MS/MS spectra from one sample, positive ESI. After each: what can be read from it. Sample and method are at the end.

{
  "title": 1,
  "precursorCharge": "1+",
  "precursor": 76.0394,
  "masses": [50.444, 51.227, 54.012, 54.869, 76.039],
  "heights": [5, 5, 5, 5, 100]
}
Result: Tentative composition C2H6NO2+. This scan alone may not settle the call. Elutes at 505 s. Collision energy 30.

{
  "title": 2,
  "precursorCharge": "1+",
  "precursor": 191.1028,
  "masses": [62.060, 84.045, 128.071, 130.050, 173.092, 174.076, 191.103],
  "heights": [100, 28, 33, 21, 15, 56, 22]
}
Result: Losses from the precursor: NH3 to 174.076, H2O to 173.092, C5H7NO3 to 62.060. [M+H]+ of C7H14N2O4; best candidate, uncertain: n5-(2-hydroxyethyl)-l-glutamine, NC(CCC(=O)NCCO)C(=O)O. Likely class: Carboxylic acids and derivatives. Estimated probability 0.65. Elutes at 506 s. Collision energy 30.
Structure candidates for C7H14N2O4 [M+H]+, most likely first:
  n5-(2-hydroxyethyl)-l-glutamine, NC(CCC(=O)NCCO)C(=O)O 0.65
  2-amino-5-(2-aminoethoxy)-5-oxopentanoic acid, NCCOC(=O)CCC(N)C(=O)O 0.12
  none of these 0.23

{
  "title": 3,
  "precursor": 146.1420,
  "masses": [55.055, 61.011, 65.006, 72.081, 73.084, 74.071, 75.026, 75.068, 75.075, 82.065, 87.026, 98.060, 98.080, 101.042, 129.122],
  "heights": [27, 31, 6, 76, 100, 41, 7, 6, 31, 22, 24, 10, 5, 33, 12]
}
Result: Fragments with one fitting formula: 74.071 C2H8N3+, 72.081 C4H10N+. The spectrum may be mixed. Elutes at 506 s. Collision energy 30.

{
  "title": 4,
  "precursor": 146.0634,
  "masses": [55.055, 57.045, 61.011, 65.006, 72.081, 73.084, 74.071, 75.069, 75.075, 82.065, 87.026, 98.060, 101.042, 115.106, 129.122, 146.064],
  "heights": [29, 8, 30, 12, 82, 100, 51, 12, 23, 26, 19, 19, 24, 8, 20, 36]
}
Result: Losses from the precursor: CH3NO to 101.042, CH4S to 98.060. Fragment formulas: 72.081 C4H10N+, 61.011 C2H5S+, 55.055 C4H7+. Composition C6H12NOS+; not identified further. Likely class: Sulfoxides. Estimated probability 0.91. Elutes at 506 s. Collision energy 30.

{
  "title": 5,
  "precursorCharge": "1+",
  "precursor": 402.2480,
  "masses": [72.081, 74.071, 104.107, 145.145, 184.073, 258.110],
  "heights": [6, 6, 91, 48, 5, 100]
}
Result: Fragments with one fitting formula: 145.145 C6H17N4+, 104.107 C5H14NO+, 74.071 C2H8N3+. Possible markers: 104.107 (choline). Candidate ion formulas, none certain: C19H33N5NaO3+ (100% of fragment height). Elutes at 507 s. Collision energy 30.

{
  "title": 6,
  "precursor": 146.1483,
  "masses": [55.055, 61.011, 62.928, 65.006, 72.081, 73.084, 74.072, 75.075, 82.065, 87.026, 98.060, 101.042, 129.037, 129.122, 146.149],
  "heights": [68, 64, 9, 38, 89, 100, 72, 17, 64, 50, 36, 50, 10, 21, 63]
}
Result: Composition C6H17N4+; not identified further. What was isolated is the M+1 isotope of that ion. The spectrum may be mixed. Elutes at 508 s. Collision energy 30.

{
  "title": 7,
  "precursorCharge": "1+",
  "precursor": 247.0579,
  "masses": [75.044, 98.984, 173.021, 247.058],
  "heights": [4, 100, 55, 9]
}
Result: Likely glycero-3-phospho-(1'-glycerol), O=P(O)(OCC(O)CO)OCC(O)CO (C6H15O8P, [M+H]+). Estimated probability 0.72. Elutes at 508 s. Collision energy 30.
Structure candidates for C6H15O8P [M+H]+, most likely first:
  glycero-3-phospho-(1'-glycerol), O=P(O)(OCC(O)CO)OCC(O)CO 0.72
  O=P(O)(OCC(O)CO)OC(CO)CO 0.04
  none of these 0.24

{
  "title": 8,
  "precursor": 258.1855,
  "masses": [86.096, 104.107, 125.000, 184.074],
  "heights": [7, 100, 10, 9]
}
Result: Fragments with one fitting formula: 86.096 C5H12N+. Candidate ion formulas, none certain: C17H24NO+ (70% of fragment height). The spectrum may be mixed. Elutes at 509 s. Collision energy 30.

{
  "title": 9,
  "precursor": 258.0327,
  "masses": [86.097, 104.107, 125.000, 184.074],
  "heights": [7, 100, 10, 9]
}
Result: Not annotated. Elutes at 510 s. Collision energy 30.

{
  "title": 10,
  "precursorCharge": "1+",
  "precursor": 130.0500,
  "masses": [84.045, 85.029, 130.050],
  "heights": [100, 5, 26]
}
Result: Losses from the precursor: CH2O2 to 84.045. Composition C5H8NO3+; not identified further. Estimated probability 1.00. Elutes at 510 s. Collision energy 30.
Structure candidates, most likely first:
  glutamic acid, NC(CCC(=O)O)C(=O)O as [M+H-H2O]+ 0.30
  2-methylidene-1,3-oxazolidine-4-carboxylic acid, C=C1NC(C(=O)O)CO1 as [M+H]+ 0.08
  Pyroglutamic acid, O=C1CCC(C(=O)O)N1 as [M+H]+ 0.06
  none of these 0.56

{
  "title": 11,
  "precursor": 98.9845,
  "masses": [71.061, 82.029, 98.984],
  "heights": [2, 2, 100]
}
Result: Composition H4O4P+; not identified further. May be an in-source fragment. Elutes at 510 s. Collision energy 30.

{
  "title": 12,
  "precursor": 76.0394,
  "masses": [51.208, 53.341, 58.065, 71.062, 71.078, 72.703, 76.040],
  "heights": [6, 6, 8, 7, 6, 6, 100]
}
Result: Tentative composition C2H6NO2+. Elutes at 510 s. Collision energy 30.

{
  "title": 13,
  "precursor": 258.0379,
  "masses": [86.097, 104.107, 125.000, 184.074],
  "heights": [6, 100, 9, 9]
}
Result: Tentative composition C8H13KNO6+. Another ion of the same compound would help confirm this. Much of the strong signal is not assigned to this ion. The spectrum may be mixed. Elutes at 510 s. Collision energy 30.

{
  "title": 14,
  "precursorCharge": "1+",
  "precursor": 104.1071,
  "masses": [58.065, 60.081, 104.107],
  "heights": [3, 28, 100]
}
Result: Losses from the precursor: C2H6O to 58.065. Composition C5H14NO+; not identified further. Likely class: Organonitrogen compounds. May be an in-source fragment. Estimated probability 1.00. Elutes at 511 s. Collision energy 30.

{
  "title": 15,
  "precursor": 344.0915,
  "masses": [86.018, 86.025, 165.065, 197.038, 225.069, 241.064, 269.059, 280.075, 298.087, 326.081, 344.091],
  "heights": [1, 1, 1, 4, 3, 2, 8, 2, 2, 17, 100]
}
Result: Losses from the precursor: H2O to 326.081, CH2O2 to 298.087, CH2O2 + H2O to 280.075, C2H5NO2 to 269.059. Tentative composition C13H18N3O6S+. This scan alone may not settle the call. Estimated probability 0.71. Elutes at 511 s. Collision energy 30.

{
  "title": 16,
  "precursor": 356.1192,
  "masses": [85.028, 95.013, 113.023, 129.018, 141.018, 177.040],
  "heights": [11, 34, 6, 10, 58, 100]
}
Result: [M+NH4]+ of C12H18O11; a weak lead is ascorbyl glucoside, O=C1OC(C(O)CO)C(O)=C1OC1OC(CO)C(O)C(O)C1O or something close to it. Estimated probability 0.68. Elutes at 511 s. Collision energy 30.
Structure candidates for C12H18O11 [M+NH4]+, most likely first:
  ascorbyl glucoside, O=C1OC(C(O)CO)C(O)=C1OC1OC(CO)C(O)C(O)C1O 0.68
  O=C1OC(C(O)CO)C(OC2OC(CO)C(O)C(O)C2O)C1=O 0.13
  none of these 0.19

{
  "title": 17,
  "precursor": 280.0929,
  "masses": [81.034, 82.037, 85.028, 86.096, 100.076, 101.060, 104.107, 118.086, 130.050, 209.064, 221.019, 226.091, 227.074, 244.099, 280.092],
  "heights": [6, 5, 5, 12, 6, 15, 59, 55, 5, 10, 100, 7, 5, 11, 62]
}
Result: Losses from the precursor: C3H9N to 221.019. [M+Na]+ of C8H20NO6P; a weak lead is Glycero-3-phosphocholine, C[N+](C)(C)CCOP(=O)([O-])OCC(O)CO or something close to it. Estimated probability 0.69. Elutes at 512 s. Collision energy 30.
Structure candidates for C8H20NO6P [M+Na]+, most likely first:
  Glycero-3-phosphocholine, C[N+](C)(C)CCOP(=O)([O-])OCC(O)CO 0.25
  beta-glycerylphosphocholine, C[N+](C)(C)CCOP(=O)([O-])OC(CO)CO 0.03
  none of these 0.72

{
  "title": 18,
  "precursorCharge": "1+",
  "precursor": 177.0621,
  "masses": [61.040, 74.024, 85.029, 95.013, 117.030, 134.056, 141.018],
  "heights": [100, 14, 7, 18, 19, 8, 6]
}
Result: Peaks explained: 134.056 C3H8N3O3+, 117.030 C3H5N2O3+, 74.024 C2H4NO2+. Likely Allantoic acid, NC(=O)NC(NC(N)=O)C(=O)O (C4H8N4O4, [M+H]+). Likely class: Carboxylic acids and derivatives. Estimated probability 0.88. Elutes at 512 s. Collision energy 30.
Structure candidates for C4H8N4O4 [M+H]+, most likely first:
  Allantoic acid, NC(=O)NC(NC(N)=O)C(=O)O 0.88
  none of these 0.12

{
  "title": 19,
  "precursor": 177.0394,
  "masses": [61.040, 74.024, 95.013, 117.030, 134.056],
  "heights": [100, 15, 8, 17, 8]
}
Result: Tentative composition C6H9O6+. This spectrum alone may not be enough to confirm it. Much of the strong signal is not assigned to this ion. The spectrum may be mixed. Elutes at 512 s. Collision energy 30.

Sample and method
Species: Arabidopsis thaliana
MS platform: Thermo Q Exactive HF hybrid Orbitrap
Method: HILIC amide, positive mode
Material: plant tissue
Dataset: Arabidopsis Nit1 knockout metabolomics
Accession: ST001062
